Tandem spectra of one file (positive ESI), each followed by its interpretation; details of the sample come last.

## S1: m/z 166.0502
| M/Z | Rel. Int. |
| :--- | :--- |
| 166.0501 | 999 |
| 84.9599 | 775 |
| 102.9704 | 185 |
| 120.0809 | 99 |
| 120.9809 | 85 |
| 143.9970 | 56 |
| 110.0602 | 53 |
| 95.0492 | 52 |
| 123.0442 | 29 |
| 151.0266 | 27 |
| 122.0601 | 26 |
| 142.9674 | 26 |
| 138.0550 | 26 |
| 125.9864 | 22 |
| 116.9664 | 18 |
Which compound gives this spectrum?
Probably not a sample metabolite as such: calcium adduct ion, CaC2H12N3O3+. Elutes at 55 s.

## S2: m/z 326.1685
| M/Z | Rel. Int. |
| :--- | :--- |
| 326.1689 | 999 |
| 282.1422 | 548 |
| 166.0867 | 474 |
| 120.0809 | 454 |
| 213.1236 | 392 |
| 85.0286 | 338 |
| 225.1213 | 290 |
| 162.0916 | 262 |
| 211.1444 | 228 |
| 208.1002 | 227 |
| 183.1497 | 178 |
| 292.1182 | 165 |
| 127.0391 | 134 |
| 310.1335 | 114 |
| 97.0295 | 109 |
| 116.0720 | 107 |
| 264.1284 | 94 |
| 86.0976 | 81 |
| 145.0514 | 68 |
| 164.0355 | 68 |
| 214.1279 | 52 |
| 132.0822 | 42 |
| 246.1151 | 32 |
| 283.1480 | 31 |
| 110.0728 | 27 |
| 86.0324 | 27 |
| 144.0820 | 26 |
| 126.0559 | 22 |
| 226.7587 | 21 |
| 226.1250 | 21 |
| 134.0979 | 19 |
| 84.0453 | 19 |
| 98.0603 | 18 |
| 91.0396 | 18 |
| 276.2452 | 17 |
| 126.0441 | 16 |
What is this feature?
Tentative composition C13H25N3NaO5+. Elutes at 52 s.
Assigned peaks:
  326.1689 = C13H25N3NaO5+ (precursor)
  282.1422 = C11H21N3NaO4+ loss of C2H4O
  225.1213 = C9H18N2NaO3+
  213.1236 = C10H17N2O3+
  211.1444 = C11H19N2O2+
  183.1497 = C10H19N2O+
  166.0867 = C9H12NO2+
  164.0355 = C8H6NO3+
  162.0916 = C10H12NO+
  145.0514 = C9H7NO+•
  144.0820 = C10H10N+
  127.0391 = C6H7O3+
  120.0809 = C8H10N+
  97.0295 = C5H5O2+
  86.0976 = C5H12N+
  85.0286 = C4H5O2+

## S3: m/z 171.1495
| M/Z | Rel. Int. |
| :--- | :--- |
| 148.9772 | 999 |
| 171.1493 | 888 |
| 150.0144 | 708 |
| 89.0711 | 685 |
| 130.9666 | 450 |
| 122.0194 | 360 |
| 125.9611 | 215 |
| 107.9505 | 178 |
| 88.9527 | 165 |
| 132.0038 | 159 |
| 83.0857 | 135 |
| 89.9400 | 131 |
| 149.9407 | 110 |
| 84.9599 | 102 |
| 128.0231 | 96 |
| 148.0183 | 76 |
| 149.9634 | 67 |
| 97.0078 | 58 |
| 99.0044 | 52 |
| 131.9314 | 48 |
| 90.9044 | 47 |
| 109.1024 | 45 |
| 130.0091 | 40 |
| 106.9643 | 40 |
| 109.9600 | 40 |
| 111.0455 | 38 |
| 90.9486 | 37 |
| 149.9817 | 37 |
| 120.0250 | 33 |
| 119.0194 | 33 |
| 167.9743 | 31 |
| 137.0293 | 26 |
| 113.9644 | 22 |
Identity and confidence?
Tentative composition C9H19N2O+. A better scan would help confirm this. Much of the strong signal is not assigned to this ion. Elutes at 56 s.

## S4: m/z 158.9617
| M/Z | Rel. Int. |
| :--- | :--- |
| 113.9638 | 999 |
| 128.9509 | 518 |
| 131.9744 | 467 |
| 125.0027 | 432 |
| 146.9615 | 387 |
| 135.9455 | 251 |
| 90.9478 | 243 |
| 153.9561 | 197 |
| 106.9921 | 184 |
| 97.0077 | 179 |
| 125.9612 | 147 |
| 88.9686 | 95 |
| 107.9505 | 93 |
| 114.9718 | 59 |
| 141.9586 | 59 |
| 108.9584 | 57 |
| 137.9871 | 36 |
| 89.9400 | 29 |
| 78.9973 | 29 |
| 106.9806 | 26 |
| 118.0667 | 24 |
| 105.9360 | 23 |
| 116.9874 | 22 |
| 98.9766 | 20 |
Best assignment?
Reads as inorganic or metal-containing ion. Elutes at 52 s.

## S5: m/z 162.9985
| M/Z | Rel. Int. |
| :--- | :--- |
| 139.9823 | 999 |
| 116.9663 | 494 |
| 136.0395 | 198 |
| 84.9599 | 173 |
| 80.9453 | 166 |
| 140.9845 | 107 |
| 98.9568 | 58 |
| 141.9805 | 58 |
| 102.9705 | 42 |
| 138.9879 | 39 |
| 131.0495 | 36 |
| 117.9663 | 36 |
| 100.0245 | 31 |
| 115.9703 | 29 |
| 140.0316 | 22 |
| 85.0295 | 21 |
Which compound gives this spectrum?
Reads as inorganic or metal-containing ion. Elutes at 54 s.

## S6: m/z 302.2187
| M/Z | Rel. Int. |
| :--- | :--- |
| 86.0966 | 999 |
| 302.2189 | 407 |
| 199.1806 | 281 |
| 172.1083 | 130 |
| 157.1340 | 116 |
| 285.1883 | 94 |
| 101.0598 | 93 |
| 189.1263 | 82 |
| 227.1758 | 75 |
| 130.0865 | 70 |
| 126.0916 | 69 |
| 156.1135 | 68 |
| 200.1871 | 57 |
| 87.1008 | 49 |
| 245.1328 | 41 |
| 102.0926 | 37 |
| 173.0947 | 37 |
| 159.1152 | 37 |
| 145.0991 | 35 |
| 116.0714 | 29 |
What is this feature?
Small ions: 86.0966 C5H12N+. Commonly read as 86.0966 (leucine or isoleucine immonium), though other structures fit. Elutes at 56 s.

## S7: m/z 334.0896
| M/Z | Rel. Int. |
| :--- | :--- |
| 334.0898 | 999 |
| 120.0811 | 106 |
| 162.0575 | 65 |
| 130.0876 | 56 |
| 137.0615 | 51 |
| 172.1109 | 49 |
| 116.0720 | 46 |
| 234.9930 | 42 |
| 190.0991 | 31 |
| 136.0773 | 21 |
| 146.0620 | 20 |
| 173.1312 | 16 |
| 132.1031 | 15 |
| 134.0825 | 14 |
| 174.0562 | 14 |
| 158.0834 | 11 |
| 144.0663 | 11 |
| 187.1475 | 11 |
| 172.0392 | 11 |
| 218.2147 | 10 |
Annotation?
Small ions: 144.0663 C6H10NO3+, 132.1031 C6H14NO2+, 120.0811 C8H10N+. Commonly read as 120.0811 (phenylalanine immonium), though other structures fit. Elutes at 57 s.

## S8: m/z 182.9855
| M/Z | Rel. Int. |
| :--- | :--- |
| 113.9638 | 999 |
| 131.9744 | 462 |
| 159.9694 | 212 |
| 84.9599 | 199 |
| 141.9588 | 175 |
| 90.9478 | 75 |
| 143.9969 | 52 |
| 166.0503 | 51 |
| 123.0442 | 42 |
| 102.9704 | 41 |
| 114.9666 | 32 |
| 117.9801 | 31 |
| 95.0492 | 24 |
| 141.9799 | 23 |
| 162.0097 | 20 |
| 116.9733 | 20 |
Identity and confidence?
Reads as inorganic or metal-containing ion. Elutes at 56 s.

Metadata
Sample origin: Zea mays with Bacillus subtilis
Acquired on: Q-Exactive
Preparation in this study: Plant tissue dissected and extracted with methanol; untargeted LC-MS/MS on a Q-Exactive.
Treatment: Bacillus subtilis inoculation
Material: corn plant tissue
Extract: methanol
Title: Corn-Bacillus Interaction V
Tags: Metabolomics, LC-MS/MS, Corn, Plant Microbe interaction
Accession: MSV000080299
